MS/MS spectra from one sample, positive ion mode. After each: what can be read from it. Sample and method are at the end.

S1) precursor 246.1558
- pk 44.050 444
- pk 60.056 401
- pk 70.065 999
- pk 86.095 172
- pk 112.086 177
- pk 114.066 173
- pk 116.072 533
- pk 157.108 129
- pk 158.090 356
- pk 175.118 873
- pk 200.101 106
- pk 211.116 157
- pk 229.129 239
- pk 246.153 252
C9H20N5O3+; most likely C9H19N5O3 as [M+H]+. No structure assigned. Likely class: Carboxylic acids and derivatives. Estimated probability 0.81.
Peak formulas, by exact mass: 44.050: C2H6N+; 70.065: C4H8N+; 114.066: C4H8N3O+; 157.108: C6H13N4O+ loss of C3H7NO2; 175.118: C6H15N4O2+ loss of C3H5NO; 229.129: C9H17N4O3+ loss of NH3
Structure candidates for C9H19N5O3 [M+H]+, most likely first: 37% alanylarginine, CC(N)C(=O)NC(CCCN=C(N)N)C(=O)O; 8% Arginylalanine, CC(NC(=O)C(N)CCCNC(=N)N)C(=O)O; 55% something else

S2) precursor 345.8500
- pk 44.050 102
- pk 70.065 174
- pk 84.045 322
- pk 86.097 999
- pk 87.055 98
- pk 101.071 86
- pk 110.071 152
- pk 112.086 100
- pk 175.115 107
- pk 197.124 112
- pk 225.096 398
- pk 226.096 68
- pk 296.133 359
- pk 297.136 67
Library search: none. No formula scored well. Small ions: 112.086 C5H10N3+, 101.071 C4H9N2O+, 87.055 C3H7N2O+, 86.097 C5H12N+, 84.045 C4H6NO+, 70.065 C4H8N+, 44.050 C2H6N+.

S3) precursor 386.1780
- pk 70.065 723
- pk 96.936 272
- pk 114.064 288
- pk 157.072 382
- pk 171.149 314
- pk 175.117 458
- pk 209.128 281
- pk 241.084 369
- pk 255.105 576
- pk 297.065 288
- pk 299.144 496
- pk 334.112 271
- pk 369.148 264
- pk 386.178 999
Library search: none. No formula scored well. Small ions: 171.149 C9H19N2O+, 70.065 C4H8N+.

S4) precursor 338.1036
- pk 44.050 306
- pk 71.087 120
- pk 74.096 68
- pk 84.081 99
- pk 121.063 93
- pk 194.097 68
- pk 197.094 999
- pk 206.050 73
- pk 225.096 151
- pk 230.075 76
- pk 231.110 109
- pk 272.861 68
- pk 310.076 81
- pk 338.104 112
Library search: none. No formula scored well. Small ions: 84.081 C5H10N+, 74.096 C4H12N+, 44.050 C2H6N+.

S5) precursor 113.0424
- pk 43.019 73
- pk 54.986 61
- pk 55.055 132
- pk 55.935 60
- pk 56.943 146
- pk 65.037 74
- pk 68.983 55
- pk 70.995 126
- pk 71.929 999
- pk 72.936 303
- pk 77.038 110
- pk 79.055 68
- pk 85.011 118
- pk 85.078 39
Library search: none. No formula scored well. Neutral losses: C2H4 to 85.011, C3H6 to 70.995. Small ions: 55.055 C4H7+.

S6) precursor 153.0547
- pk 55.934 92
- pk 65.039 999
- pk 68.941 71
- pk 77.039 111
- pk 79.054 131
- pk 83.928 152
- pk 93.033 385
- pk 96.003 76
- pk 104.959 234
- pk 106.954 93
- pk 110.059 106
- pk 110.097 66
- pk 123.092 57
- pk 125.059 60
C8H9O3+; most likely C8H8O3 as [M+H]+. No structure assigned. Estimated probability 0.90.
Peak formulas, by exact mass: 65.039: C5H5+ loss of C3H4O3; 77.039: C6H5+ loss of C2H4O3; 79.054: C6H7+ loss of C2H2O3; 93.033: C6H5O+ loss of C2H4O2; 125.059: C7H9O2+ loss of CO
Structure candidates for C8H8O3 [M+H]+, most likely first: 12% Vanillin, COc1cc(C=O)ccc1O; 3% (3-oxo-1-tricyclo[2.1.0.02,5]pentanyl)methyl acetate, CC(=O)OCC12C3C(=O)C1C32; 85% something else

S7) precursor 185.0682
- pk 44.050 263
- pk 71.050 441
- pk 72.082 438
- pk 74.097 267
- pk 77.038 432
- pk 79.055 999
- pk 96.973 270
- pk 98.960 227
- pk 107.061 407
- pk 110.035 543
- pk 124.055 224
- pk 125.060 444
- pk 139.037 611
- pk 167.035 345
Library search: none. No formula scored well. Neutral losses: C2H5NO2 to 110.035, C2H8NO4P to 44.050. Small ions: 125.060 C7H9O2+, 77.038 C6H5+, 74.097 C4H12N+, 44.050 C2H6N+.

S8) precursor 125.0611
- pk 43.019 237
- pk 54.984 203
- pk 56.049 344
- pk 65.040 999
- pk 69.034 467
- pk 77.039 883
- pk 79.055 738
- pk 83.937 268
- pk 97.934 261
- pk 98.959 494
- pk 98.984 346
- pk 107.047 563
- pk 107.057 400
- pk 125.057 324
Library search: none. No formula scored well. Neutral losses: CH2O2 to 79.055, C2H4O2 to 65.040. Small ions: 77.039 C6H5+, 69.034 C4H5O+.

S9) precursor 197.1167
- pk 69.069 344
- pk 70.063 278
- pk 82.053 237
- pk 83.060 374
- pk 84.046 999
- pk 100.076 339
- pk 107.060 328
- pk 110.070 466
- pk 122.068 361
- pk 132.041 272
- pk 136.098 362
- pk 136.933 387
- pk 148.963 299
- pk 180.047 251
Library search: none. No formula scored well.

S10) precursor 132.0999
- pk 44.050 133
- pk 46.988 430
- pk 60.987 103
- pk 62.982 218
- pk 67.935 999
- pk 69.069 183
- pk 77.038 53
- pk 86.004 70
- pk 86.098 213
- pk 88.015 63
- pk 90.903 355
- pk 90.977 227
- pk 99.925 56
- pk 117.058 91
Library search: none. No formula scored well. Small ions: 69.069 C5H9+.

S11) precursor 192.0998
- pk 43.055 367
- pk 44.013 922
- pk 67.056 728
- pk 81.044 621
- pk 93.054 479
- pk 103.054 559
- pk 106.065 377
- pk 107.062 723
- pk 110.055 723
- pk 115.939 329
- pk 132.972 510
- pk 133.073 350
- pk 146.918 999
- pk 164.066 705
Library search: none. No formula scored well. Small ions: 106.065 C7H8N+, 103.054 C8H7+, 43.055 C3H7+.

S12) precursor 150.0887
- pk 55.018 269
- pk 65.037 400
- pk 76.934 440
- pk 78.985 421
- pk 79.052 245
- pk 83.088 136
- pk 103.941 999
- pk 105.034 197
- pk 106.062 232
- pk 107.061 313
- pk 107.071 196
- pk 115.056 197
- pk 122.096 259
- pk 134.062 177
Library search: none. No formula scored well. Small ions: 55.018 C3H3O+.

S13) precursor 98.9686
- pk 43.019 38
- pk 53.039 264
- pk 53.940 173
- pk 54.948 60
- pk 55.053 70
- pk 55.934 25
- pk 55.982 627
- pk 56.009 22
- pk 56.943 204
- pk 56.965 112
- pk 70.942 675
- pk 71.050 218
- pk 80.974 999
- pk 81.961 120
Likely inorganic or metal-containing ion. Estimated probability 0.80.

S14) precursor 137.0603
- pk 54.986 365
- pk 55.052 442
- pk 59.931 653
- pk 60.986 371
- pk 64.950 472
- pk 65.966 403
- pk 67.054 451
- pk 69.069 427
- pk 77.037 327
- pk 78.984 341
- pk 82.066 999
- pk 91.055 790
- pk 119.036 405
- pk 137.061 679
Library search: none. No formula scored well. Neutral losses: CH2O2 to 91.055. Small ions: 67.054 C5H7+.

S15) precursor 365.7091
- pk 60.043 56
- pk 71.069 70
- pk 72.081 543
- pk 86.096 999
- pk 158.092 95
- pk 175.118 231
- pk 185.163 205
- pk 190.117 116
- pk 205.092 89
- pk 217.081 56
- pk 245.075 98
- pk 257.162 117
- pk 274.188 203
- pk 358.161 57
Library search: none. No formula scored well. Small ions: 158.092 C6H12N3O2+, 86.096 C5H12N+, 72.081 C4H10N+.

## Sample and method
Species: Homo sapiens
MS platform: 6545 Q-TOF LC/MS
Title: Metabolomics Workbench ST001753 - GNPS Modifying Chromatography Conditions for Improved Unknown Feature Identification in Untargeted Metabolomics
